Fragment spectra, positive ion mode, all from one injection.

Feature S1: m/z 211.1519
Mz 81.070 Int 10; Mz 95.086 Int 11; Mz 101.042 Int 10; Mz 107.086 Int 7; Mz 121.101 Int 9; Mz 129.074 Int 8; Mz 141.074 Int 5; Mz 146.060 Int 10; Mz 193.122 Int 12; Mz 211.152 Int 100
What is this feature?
Fragments with one fitting formula: 121.101 C9H13+, 107.086 C8H11+, 95.086 C7H11+, 81.070 C6H9+. No confident formula. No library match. RT 3.3 min.

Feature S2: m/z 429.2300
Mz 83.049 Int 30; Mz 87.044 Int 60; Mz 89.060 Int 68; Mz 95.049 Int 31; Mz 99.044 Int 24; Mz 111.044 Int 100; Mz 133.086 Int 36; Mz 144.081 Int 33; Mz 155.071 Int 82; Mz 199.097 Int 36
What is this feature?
Fragments with one fitting formula: 155.071 C8H11O3+, 144.081 C10H10N+, 133.086 C6H13O3+, 111.044 C6H7O2+, 99.044 C5H7O2+, 95.049 C6H7O+, 89.060 C4H9O2+, 87.044 C4H7O2+, 83.049 C5H7O+. Possible markers: 133.086 (polyethylene glycol unit), 89.060 (polyethylene glycol unit). No confident formula. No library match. RT 3.1 min.

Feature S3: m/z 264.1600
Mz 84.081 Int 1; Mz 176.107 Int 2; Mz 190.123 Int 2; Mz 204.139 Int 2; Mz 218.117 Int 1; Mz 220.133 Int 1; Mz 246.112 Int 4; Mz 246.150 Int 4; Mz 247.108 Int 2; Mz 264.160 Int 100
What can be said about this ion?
Best ion formula, uncertain: C15H22NO3+. RT 2.7 min.
Fragment ions: 84.081 C5H10N+; 176.107 C11H14NO+ (C4H8O2 lost); 190.123 C12H16NO+ (C3H6O2 lost); 204.139 C13H18NO+ (C2H4O2 lost); 218.117 C13H16NO2+ (C2H6O lost); 220.133 C13H18NO2+ (C2H4O lost); 264.160 C15H22NO3+ precursor

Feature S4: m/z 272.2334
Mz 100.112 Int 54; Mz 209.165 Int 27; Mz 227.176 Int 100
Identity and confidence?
Neutral losses: C2H7N to 227.176. Tentative formulas, best first: C14H30N3O2+, score 0.78. Top candidate: [M+H]+ of C14H29N3O2. Under C14H30N3O2+: main product ions: 227.176 C12H23N2O2+, 209.165 C12H21N2O+, 100.112 C6H14N+. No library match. RT 2.9 min.

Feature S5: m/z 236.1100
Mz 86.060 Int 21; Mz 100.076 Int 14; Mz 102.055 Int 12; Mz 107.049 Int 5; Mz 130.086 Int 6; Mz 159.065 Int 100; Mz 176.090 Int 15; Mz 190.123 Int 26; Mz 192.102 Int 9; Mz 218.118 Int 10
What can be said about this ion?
Fragments with one fitting formula: 107.049 C7H7O+, 100.076 C5H10NO+, 86.060 C4H8NO+. No confident formula. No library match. RT 2.7 min.

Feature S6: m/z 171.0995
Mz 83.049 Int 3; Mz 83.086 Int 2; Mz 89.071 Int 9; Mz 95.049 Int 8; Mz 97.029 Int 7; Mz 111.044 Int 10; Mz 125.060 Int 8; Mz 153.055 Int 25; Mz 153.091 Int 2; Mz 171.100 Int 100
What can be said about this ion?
Best ion formula, uncertain: C7H16NaO3+. Another ion of the same compound would help confirm this. RT 3.2 min.

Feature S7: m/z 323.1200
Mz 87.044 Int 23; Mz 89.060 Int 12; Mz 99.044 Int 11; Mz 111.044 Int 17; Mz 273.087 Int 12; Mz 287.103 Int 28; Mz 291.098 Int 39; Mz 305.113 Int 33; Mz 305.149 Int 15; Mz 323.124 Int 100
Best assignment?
Fragments with one fitting formula: 111.044 C6H7O2+, 99.044 C5H7O2+, 89.060 C4H9O2+, 87.044 C4H7O2+. Possible markers: 89.060 (polyethylene glycol unit). No confident formula. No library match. RT 2.7 min.

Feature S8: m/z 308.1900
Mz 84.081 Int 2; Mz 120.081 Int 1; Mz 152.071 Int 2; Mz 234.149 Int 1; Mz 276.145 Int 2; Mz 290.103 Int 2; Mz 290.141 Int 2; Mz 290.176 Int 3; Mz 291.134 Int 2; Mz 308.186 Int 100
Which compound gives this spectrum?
Fragments with one fitting formula: 120.081 C8H10N+, 84.081 C5H10N+. Possible markers: 120.081 (phenylalanine immonium), 84.081 (lysine or pipecolate immonium). No confident formula. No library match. RT 3.1 min.

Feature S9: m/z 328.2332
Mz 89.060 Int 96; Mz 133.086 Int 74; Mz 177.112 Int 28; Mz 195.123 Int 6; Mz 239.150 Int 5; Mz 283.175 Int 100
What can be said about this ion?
[M+NH4]+ of C14H30O7; best candidate, uncertain: CCOCCOCCOCCOCCOCCOCCO. Likely class: Organooxygen compounds. RT 2.9 min.
Candidates for C14H30O7 [M+NH4]+, with the chance of each: CCOCCOCCOCCOCCOCCOCCO: 63%; not listed: 37%
Fragment ions: 89.060 C4H9O2+; 133.086 C6H13O3+; 177.112 C8H17O4+; 195.123 C8H19O5+; 239.150 C10H23O6+ (C4H11NO lost); 283.175 C12H27O7+ (C2H7N lost)

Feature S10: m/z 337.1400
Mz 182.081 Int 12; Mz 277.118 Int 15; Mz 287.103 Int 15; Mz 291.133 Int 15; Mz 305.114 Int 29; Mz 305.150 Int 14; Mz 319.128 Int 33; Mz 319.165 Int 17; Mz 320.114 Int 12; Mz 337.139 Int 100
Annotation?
Likely formula C16H20N2O6 ([M+H]+, ion C16H21N2O6+). RT 3.3 min.
Fragment ions: 182.081 C9H12NO3+; 287.103 C15H15N2O4+ (CH6O2 lost); 305.114 C15H17N2O5+ (CH4O lost); 320.114 C16H18NO6+ (NH3 lost); 337.139 C16H21N2O6+ precursor

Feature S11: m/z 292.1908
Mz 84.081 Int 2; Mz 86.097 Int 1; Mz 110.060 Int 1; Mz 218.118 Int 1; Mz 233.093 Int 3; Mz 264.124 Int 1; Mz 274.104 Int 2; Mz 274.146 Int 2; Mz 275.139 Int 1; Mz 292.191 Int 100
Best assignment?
Best ion formula, uncertain: C17H26NO3+. This scan alone may not settle the call. RT 2.8 min.
Fragment ions: 84.081 C5H10N+; 86.097 C5H12N+; 110.060 C6H8NO+; 218.118 C13H16NO2+ (C4H10O lost); 292.191 C17H26NO3+ precursor

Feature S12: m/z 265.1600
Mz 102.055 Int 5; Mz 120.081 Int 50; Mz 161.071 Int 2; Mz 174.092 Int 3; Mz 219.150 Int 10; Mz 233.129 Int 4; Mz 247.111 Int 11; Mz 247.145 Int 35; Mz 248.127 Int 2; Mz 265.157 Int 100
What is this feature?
Fragments with one fitting formula: 102.055 C4H8NO2+. No confident formula. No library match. RT 3.0 min.

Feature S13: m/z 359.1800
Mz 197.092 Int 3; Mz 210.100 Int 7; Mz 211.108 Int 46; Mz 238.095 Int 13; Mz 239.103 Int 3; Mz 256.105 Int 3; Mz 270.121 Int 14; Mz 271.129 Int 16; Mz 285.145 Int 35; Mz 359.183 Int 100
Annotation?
Likely formula C16H26N2O7 ([M+H]+, ion C16H27N2O7+). Likely class: Carboxylic acids and derivatives. RT 2.9 min.
Fragment ions: 197.092 C9H13N2O3+; 210.100 C10H14N2O3+•; 211.108 C10H15N2O3+; 238.095 C11H14N2O4+•; 239.103 C11H15N2O4+; 270.121 C12H18N2O5+•; 271.129 C12H19N2O5+ (C4H8O2 lost); 285.145 C13H21N2O5+ (C3H6O2 lost); 359.183 C16H27N2O7+ precursor

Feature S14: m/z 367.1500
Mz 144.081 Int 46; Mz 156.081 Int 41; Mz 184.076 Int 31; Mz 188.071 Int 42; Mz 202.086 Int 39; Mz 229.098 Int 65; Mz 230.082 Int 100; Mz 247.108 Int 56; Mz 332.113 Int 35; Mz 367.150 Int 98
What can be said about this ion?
Neutral losses: H2O + NH3 to 332.113. Tentative formulas, best first: C17H23N2O7+, score 0.82. Top candidate: [M+H]+ of C17H22N2O7. Under C17H23N2O7+: assigned ions: 332.113 C17H18NO6+, 247.108 C13H15N2O3+, 230.082 C13H12NO3+, 229.098 C13H13N2O2+, 202.086 C12H12NO2+, 188.071 C11H10NO2+, 184.076 C12H10NO+, 156.081 C11H10N+, 144.081 C10H10N+. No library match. RT 2.8 min.

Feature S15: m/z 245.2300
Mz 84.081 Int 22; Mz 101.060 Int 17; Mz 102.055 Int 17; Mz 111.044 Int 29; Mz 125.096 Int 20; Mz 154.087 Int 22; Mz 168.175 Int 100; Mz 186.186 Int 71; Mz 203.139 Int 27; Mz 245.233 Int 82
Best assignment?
No confident formula. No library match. RT 3.2 min.

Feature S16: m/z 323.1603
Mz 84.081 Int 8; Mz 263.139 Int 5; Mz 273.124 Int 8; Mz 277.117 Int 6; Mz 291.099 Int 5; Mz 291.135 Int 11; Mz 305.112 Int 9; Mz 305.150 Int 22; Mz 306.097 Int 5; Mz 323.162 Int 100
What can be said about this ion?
Best ion formula, uncertain: C16H23N2O5+. RT 3.3 min.
Fragment ions: 84.081 C5H10N+; 263.139 C14H19N2O3+ (C2H4O2 lost); 273.124 C15H17N2O3+ (CH6O2 lost); 291.135 C15H19N2O4+ (CH4O lost); 305.150 C16H21N2O4+ (H2O lost); 323.162 C16H23N2O5+ precursor

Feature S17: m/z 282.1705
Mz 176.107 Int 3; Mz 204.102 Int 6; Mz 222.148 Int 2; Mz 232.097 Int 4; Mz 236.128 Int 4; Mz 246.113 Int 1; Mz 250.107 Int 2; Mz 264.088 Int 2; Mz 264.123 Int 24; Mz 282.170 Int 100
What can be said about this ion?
Likely formula C15H23NO4 ([M+H]+, ion C15H24NO4+). RT 3.0 min.

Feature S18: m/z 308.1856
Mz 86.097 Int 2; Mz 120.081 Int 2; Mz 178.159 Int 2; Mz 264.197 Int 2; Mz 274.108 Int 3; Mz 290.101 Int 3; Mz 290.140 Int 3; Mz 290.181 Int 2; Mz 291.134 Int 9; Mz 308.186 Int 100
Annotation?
Composition C17H26NO4+; not identified further. This scan alone may not settle the call. RT 3.3 min.

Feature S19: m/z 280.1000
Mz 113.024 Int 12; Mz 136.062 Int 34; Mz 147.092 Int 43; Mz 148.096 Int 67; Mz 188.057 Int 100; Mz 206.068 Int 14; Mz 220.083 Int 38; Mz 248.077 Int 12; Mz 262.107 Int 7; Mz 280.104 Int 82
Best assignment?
Fragments with one fitting formula: 136.062 C5H6N5+, 113.024 C5H5O3+. Possible markers: 136.062 (protonated adenine). No confident formula. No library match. RT 3.2 min.

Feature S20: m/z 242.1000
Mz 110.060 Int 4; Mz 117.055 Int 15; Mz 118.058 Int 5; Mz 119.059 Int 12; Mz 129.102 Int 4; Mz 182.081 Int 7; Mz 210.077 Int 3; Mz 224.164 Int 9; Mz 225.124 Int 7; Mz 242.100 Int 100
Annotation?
Best ion formula, uncertain: C9H17NNaO5+. This scan alone may not settle the call. RT 2.8 min.

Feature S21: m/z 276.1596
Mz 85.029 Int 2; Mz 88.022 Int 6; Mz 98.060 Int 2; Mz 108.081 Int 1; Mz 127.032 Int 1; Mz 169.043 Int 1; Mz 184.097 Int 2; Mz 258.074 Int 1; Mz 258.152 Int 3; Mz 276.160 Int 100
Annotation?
Composition C16H22NO3+; not identified further. RT 2.7 min.

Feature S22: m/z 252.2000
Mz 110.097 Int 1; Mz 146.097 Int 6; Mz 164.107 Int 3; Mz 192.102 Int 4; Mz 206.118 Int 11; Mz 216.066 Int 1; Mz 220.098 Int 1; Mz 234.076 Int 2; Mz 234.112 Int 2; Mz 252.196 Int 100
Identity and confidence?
No confident formula. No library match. RT 3.2 min.

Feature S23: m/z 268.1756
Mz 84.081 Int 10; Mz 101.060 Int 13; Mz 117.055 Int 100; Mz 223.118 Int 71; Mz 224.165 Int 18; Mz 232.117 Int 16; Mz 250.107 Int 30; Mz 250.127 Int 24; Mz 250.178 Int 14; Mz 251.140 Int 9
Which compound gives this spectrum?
Likely formula C11H22O6 ([M+NH4]+, ion C11H26NO6+). This scan alone may not settle the call. RT 2.8 min.
Fragment ions: 101.060 C5H9O2+; 117.055 C5H9O3+; 223.118 C9H19O6+ (C2H7N lost)

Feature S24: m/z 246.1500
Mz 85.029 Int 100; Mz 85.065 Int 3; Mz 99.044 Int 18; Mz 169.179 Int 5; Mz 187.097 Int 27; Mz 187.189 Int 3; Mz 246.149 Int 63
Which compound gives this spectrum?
Best ion formula, uncertain: C15H20NO2+. RT 3.2 min.
Fragment ions: 85.029 C4H5O2+; 99.044 C5H7O2+; 246.149 C15H20NO2+ precursor

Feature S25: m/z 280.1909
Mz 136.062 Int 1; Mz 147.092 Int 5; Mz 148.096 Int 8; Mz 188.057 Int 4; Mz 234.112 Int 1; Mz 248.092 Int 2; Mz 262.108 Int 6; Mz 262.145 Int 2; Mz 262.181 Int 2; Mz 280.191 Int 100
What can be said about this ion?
Best ion formula, uncertain: C16H26NO3+. This scan alone may not settle the call. RT 3.2 min.

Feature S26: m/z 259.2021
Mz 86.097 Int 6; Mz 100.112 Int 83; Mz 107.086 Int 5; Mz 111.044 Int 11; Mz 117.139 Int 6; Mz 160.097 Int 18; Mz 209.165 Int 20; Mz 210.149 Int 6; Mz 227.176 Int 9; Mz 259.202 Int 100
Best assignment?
[M+H]+ of C13H26N2O3; a weak lead is 7-(6-aminohexylamino)-7-oxoheptanoic acid, NCCCCCCNC(=O)CCCCCC(=O)O or something close to it. Likely class: Fatty Acyls. RT 3.2 min.
Candidates for C13H26N2O3 [M+H]+, with the chance of each: 7-(6-aminohexylamino)-7-oxoheptanoic acid, NCCCCCCNC(=O)CCCCCC(=O)O: 27%; methyl 6-(6-aminohexylamino)-6-oxohexanoate, COC(=O)CCCCC(=O)NCCCCCCN: 3%; not listed: 70%
Fragment ions: 86.097 C5H12N+; 100.112 C6H14N+; 107.086 C8H11+; 111.044 C6H7O2+; 117.139 C6H17N2+; 160.097 C7H14NO3+ (C6H13N lost); 209.165 C12H21N2O+ (CH6O2 lost); 210.149 C12H20NO2+ (CH7NO lost); 227.176 C12H23N2O2+ (CH4O lost); 259.202 C13H27N2O3+ precursor

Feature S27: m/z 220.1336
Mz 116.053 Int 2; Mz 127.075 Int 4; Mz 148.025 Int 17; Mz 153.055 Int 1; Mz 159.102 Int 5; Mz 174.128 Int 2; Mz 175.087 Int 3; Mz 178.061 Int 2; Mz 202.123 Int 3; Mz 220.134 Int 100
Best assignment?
Best ion formula, uncertain: C13H18NO2+. RT 2.7 min.

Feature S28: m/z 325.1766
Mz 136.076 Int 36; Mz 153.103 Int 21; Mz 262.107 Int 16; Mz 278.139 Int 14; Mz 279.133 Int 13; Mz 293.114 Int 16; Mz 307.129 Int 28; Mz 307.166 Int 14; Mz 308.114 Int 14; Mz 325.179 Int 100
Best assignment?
Neutral losses: H2O to 307.166, C2H6O to 279.133. Fragments with one fitting formula: 153.103 C8H13N2O+, 136.076 C8H10NO+. Possible markers: 136.076 (tyrosine immonium). No confident formula. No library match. RT 3.1 min.

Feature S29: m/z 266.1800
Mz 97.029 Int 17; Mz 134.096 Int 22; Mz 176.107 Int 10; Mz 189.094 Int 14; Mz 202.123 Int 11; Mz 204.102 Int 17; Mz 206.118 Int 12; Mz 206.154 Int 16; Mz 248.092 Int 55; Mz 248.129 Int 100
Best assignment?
No confident formula. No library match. RT 2.8 min.

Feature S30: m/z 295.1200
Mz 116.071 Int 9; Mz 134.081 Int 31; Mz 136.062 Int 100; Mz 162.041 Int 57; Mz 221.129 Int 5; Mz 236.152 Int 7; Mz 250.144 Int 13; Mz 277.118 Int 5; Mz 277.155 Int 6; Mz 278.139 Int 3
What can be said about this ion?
Fragments with one fitting formula: 136.062 C5H6N5+, 116.071 C5H10NO2+. Possible markers: 136.062 (protonated adenine). No confident formula. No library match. RT 3.1 min.

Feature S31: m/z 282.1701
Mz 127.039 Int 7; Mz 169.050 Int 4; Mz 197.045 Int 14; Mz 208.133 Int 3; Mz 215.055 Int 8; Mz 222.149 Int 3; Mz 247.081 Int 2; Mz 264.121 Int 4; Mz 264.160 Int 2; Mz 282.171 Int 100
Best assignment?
Best ion formula, uncertain: C15H24NO4+. RT 2.7 min.

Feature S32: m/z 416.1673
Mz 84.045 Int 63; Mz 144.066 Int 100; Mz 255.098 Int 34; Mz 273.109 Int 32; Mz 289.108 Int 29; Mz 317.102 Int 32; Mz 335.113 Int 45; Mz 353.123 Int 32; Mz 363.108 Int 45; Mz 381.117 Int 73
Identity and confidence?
Fragments with one fitting formula: 144.066 C6H10NO3+, 84.045 C4H6NO+. Possible markers: 84.045 (glutamate or glutamine fragment). Tentative formulas, best first: C17H26N3O9+, score 0.28. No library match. RT 3.2 min.

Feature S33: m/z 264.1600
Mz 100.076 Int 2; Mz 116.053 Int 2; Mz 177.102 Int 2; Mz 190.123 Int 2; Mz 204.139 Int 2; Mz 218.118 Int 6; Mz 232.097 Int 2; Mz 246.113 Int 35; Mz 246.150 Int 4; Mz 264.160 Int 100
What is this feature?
Composition C15H22NO3+; not identified further. RT 3.0 min.

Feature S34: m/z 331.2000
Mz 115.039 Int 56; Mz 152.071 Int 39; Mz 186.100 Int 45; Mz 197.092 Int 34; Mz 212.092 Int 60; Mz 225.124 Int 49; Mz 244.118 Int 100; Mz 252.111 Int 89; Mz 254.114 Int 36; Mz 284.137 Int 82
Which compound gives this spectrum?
Fragments with one fitting formula: 152.071 C8H10NO2+, 115.039 C5H7O3+. No confident formula. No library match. RT 2.7 min.

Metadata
Source given for the study: environmental samples
MS platform: Q Exactive
Preparation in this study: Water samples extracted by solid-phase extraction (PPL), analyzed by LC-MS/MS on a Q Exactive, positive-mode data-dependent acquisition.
Setting: coral reef, Moorea
Extract: solid-phase extraction (PPL)
Material: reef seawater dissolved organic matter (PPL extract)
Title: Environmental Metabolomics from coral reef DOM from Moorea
